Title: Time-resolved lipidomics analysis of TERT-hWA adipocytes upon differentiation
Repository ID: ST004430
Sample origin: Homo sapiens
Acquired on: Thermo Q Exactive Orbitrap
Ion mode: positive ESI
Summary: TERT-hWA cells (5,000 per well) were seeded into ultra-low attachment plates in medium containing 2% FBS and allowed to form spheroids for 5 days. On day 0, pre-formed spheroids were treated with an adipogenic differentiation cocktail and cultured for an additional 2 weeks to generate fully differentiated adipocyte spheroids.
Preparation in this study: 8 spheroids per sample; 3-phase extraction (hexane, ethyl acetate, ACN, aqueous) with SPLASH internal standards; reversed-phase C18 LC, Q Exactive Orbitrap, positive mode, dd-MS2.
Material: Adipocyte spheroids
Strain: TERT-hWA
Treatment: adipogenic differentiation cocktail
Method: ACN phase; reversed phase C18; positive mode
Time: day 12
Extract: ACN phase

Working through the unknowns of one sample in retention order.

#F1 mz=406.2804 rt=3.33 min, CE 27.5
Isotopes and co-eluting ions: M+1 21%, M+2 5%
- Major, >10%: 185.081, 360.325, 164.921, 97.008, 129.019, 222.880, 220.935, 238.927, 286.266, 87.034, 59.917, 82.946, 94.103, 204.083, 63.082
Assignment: Best ion formula, uncertain: C20H40NO7+. This spectrum alone may not be enough to confirm it. Much of the strong signal is not assigned to this ion.

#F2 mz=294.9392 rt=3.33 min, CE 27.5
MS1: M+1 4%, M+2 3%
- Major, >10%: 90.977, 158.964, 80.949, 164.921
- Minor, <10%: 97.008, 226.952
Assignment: Likely inorganic or metal-containing ion.

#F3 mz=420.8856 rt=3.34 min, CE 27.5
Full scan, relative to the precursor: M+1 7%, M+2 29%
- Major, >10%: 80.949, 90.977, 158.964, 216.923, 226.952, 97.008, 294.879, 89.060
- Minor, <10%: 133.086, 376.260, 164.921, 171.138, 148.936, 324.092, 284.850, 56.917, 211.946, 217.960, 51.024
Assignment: Likely inorganic or metal-containing ion.

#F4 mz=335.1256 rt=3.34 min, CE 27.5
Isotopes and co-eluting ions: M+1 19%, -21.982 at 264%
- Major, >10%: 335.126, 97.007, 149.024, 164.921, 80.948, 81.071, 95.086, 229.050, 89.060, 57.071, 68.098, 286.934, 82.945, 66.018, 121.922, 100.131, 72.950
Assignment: Composition C19H20NaO4+; not identified further. This ion alone may not settle the call.

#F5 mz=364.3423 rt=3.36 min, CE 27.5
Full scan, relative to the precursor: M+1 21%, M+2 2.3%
- Major, >10%: 89.060, 151.097 [C6H15O4+], 306.852, 90.977, 164.921, 97.008, 57.071 [C4H9+], 252.051, 133.087, 71.086 [C5H11+], 107.071 [C4H11O3+], 85.102 [C6H13+], 73.029 [C3H5O2+], 158.964, 230.874
- Minor, <10%: 134.089, 139.103
Assignment: [M+NH4]+ of C20H42O4; a weak lead is 2-[2-(2-tetradecoxyethoxy)ethoxy]ethanol, CCCCCCCCCCCCCCOCCOCCOCCO or something close to it.
Ranked candidates for C20H42O4 [M+NH4]+: 2-[2-(2-tetradecoxyethoxy)ethoxy]ethanol, CCCCCCCCCCCCCCOCCOCCOCCO, p=0.60; something else, p=0.40

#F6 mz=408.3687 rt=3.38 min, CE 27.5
- Major, >10%: 251.047, 195.123 [C8H19O5+], 89.060, 133.086, 311.104, 107.071 [C4H11O3+]
- Minor, <10%: 57.071 [C4H9+], 164.921, 97.006, 151.097 [C6H15O4+], 73.029 [C3H5O2+], 177.113, 149.118 [C7H17O3+], 90.977, 149.024, 85.102 [C6H13+], 163.097 [C7H15O4+], 98.965, 124.920, 188.114, 191.222, 180.086, 339.781, 329.354, 246.844, 166.917, 80.948, 223.107
Assignment: Best ion formula, uncertain: C22H50NO5+. The spectrum may be mixed.
Ranked candidates for C22H46O5 [M+NH4]+: 2-[2-[2-(2-tetradecoxyethoxy)ethoxy]ethoxy]ethanol, CCCCCCCCCCCCCCOCCOCCOCCOCCO, p=0.39; CCCCCCCCCCCCC(C)OCCOCCOCCOCCO (in silico), p=0.03; something else, p=0.58

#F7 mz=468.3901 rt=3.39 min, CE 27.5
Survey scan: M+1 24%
- Major, >10%: 133.086, 89.060, 283.176 [C12H27O7+], 177.113, 97.006, 80.949, 128.954, 97.009, 149.118 [C7H17O3+]
- Minor, <10%: 216.923, 57.071 [C4H9+], 94.912, 125.981, 71.086 [C5H11+], 293.831, 205.825, 195.124 [C8H19O5+], 60.964
Assignment: Likely formula C24H50O7 ([M+NH4]+, ion C24H54NO7+). Likely class: Organooxygen compounds.
Ranked candidates for C24H50O7 [M+NH4]+: Hexaethylene glycol monododecyl ether, CCCCCCCCCCCCOCCOCCOCCOCCOCCOCCO, p=0.14; CCCCCCCCCCC(C)OCCOCCOCCOCCOCCOCCO (in silico), p=0.10; CC(C)CC(C)CC(CC(C)C)OCCOCCOCCOCCOCCOCCO, p=0.05; something else, p=0.71

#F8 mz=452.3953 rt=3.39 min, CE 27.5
- Major, >10%: 89.060, 163.133 [C8H19O3+], 145.123 [C8H17O2+], 155.071 [C8H11O3+], 133.086, 239.150 [C10H23O6+], 217.107, 317.196, 149.024, 57.071 [C4H9+], 107.071 [C4H11O3+], 149.118 [C7H17O3+], 255.160, 157.086 [C8H13O3+], 261.134, 97.007, 173.081 [C8H13O4+]
- Minor, <10%: 71.086 [C5H11+], 177.113, 101.097 [C6H13O+], 69.071 [C5H9+], 261.718, 396.227, 248.883, 223.191, 299.180, 167.034, 437.519, 208.921, 175.200, 82.088, 348.242, 161.985, 142.180, 60.895
Assignment: Likely formula C24H50O6 ([M+NH4]+, ion C24H54NO6+). The spectrum may be mixed.
Ranked candidates for C24H50O6 [M+NH4]+: CCCCCCCCCCCCCCOCCOCCOCCOCCOCCO, p=0.19; CCCCCCCCCCOCCOCCOCCOCCOCCOCCCC, p=0.09; something else, p=0.72

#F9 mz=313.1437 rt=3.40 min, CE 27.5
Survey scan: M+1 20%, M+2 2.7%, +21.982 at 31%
- Major, >10%: 91.055 [C7H7+], 149.024 [C8H5O3+]
- Minor, <10%: 65.991, 215.084, 209.082 [C11H13O4+], 159.021, 57.071, 191.071, 59.050, 97.008
Assignment: [M+H]+ of C19H20O4; probably Benzyl butyl phthalate, CCCCOC(=O)c1ccccc1C(=O)OCc1ccccc1 or a near isomer. Likely class: Benzene and substituted derivatives.
Ranked candidates for C19H20O4 [M+H]+: Benzyl butyl phthalate, CCCCOC(=O)c1ccccc1C(=O)OCc1ccccc1, p=0.83; something else, p=0.17

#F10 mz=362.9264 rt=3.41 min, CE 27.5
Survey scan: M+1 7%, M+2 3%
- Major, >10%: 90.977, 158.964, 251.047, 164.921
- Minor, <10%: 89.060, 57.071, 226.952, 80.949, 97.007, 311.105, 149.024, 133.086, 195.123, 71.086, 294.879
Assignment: Probably not a sample metabolite as such: salt cluster ion, C5H5O10Na6+.

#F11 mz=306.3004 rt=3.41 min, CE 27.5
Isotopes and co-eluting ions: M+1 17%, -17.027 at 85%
- Major, >10%: 164.921, 71.086 [C5H11+], 107.071 [C4H11O3+], 57.071 [C4H9+], 85.102 [C6H13+], 219.175, 89.060, 90.977
- Minor, <10%: 167.128, 149.118 [C7H17O3+], 97.006, 91.055, 180.895, 73.066 [C4H9O+], 113.133 [C8H17+], 99.117 [C7H15+], 97.009, 151.200, 127.149, 97.861, 77.106, 144.122, 112.935
Assignment: Likely formula C17H36O3 ([M+NH4]+, ion C17H40NO3+).
Ranked candidates for C17H36O3 [M+NH4]+: 2-(2-tridecoxyethoxy)ethanol, CCCCCCCCCCCCCOCCOCCO, p=0.22; 2-[2-(11-methyldodecoxy)ethoxy]ethanol, CC(C)CCCCCCCCCCOCCOCCO, p=0.04; something else, p=0.74

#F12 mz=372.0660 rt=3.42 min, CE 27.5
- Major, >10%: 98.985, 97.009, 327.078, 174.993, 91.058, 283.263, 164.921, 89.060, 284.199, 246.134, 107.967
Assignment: Likely inorganic or metal-containing ion. This scan alone may not settle the call. The spectrum may be mixed.

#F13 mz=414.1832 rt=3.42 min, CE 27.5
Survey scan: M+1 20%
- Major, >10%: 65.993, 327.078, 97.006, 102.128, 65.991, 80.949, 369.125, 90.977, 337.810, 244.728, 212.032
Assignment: Neutral losses: C2H7N to 369.125. Small ions: 102.128 C6H16N+.

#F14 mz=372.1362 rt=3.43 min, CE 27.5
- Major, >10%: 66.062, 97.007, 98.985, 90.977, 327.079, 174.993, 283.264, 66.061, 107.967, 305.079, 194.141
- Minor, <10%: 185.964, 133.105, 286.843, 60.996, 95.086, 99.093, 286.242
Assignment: Small ions: 95.086 C7H11+. The spectrum may be mixed.

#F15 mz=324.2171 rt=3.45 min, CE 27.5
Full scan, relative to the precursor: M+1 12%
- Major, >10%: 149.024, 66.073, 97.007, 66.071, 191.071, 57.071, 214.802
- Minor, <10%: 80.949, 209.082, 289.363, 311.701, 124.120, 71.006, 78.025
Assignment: Composition C18H30NO4+; not identified further. This scan alone may not settle the call. Much of the strong signal is not assigned to this ion.
